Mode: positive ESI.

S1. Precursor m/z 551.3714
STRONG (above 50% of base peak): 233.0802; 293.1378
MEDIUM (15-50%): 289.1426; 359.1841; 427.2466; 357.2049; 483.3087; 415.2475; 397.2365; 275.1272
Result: Tentative composition C35H51O5+. Observed at 598 s.
Fragment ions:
- m/z 233.0802 C13H13O4+
- m/z 275.1272 C16H19O4+
- m/z 289.1426 C17H21O4+
- m/z 293.1378 C16H21O5+
- m/z 357.2049 C22H29O4+
- m/z 359.1841 C21H27O5+
- m/z 397.2365 C25H33O4+
- m/z 415.2475 C25H35O5+
- m/z 427.2466 C26H35O5+
- m/z 483.3087 C30H43O5+

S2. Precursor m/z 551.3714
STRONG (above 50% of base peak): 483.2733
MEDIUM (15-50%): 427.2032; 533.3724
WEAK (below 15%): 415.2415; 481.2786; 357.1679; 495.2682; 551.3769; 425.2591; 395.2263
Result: Tentative composition C35H51O5+. This scan alone may not settle the call. Some main peaks are unassigned, so the spectrum may be mixed. Observed at 598 s.

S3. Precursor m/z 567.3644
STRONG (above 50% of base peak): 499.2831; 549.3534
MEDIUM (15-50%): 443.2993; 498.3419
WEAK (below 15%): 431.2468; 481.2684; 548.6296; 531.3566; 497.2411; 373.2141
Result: Tentative composition C35H51O6+. This scan alone may not settle the call. Some main peaks are unassigned, so the spectrum may be mixed. Observed at 598 s.

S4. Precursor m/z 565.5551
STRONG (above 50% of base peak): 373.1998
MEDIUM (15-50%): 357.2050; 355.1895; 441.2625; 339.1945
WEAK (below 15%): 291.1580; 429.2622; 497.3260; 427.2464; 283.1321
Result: Tentative composition C36H71N2O2+. What was isolated is the M+2 isotope of that ion. Observed at 599 s.

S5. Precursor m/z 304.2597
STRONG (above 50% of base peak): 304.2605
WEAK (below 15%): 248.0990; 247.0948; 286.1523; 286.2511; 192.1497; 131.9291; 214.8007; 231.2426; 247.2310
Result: Tentative composition C18H35NNaO+. This ion alone may not settle the call. Observed at 600 s.

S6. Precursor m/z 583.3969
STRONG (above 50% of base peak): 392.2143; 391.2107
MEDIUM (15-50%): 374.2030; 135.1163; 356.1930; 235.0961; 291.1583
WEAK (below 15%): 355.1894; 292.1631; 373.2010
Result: Ion C36H55O6+, likely [M+H]+ of C36H54O6; structure open. Some main peaks are unassigned, so the spectrum may be mixed. Observed at 603 s.

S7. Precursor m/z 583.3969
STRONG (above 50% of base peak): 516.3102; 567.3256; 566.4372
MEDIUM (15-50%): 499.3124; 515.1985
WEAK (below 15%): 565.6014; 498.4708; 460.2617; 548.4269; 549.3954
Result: Ion formula C36H55O6+; adduct and structure open. This scan alone may not settle the call. Some main peaks are unassigned, so the spectrum may be mixed. Observed at 604 s.

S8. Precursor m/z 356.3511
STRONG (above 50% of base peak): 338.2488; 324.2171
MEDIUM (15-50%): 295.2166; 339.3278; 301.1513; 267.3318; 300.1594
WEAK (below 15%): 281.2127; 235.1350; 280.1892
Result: Tentative composition C22H46NO2+. Observed at 604 s.

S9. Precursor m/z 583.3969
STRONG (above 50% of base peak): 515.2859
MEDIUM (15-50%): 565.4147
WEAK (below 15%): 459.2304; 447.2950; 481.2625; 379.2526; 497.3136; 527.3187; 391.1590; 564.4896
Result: Ion formula C36H55O6+; adduct and structure open. This scan alone may not settle the call. Some main peaks are unassigned, so the spectrum may be mixed. Observed at 604 s.

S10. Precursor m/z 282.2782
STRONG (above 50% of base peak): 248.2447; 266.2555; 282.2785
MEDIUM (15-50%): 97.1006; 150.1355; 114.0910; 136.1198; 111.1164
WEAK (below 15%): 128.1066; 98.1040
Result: Ion formula C18H36NO+; adduct and structure open. Some main peaks are unassigned, so the spectrum may be mixed. Observed at 605 s.

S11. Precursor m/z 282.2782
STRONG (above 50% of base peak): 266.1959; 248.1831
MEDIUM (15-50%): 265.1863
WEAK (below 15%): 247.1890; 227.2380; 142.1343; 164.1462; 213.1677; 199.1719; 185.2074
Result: Tentative composition C18H36NO+. This scan alone may not settle the call. Some main peaks are unassigned, so the spectrum may be mixed. Observed at 605 s.

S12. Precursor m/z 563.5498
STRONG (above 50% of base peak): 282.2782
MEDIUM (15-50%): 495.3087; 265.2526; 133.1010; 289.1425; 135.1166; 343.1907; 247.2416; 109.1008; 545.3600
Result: Tentative composition C36H71N2O2+. This scan alone may not settle the call. Observed at 606 s.

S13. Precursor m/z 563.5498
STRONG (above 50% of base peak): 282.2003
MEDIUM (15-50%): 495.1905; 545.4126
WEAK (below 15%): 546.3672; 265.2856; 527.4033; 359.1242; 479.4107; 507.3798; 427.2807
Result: Tentative composition C36H71N2O2+. This scan alone may not settle the call. Observed at 606 s.

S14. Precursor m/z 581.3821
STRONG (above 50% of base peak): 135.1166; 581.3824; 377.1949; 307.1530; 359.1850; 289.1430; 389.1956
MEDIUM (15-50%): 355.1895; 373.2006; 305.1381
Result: Tentative composition C36H53O6+. Observed at 606 s.
Fragment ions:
- m/z 135.1166 C10H15+
- m/z 289.1430 C17H21O4+
- m/z 305.1381 C17H21O5+
- m/z 307.1530 C17H23O5+
- m/z 355.1895 C22H27O4+
- m/z 359.1850 C21H27O5+
- m/z 373.2006 C22H29O5+
- m/z 377.1949 C21H29O6+
- m/z 389.1956 C22H29O6+
- m/z 581.3824 precursor

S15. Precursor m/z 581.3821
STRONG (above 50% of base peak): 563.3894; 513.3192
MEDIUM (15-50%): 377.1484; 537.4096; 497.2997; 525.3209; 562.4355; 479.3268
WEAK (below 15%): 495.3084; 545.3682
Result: Tentative composition C36H53O6+. This scan alone may not settle the call. Some main peaks are unassigned, so the spectrum may be mixed. Observed at 606 s.

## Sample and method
Source given for the study: soil microbial community
Mass spectrometer: LTQ Orbitrap Velos Pro
Preparation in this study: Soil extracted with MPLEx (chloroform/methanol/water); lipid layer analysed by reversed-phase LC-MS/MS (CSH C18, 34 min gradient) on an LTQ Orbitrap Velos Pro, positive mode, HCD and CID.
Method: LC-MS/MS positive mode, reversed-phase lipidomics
Time: 10 min after wet-up
Treatment: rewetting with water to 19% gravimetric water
Material: arid grassland soil
Data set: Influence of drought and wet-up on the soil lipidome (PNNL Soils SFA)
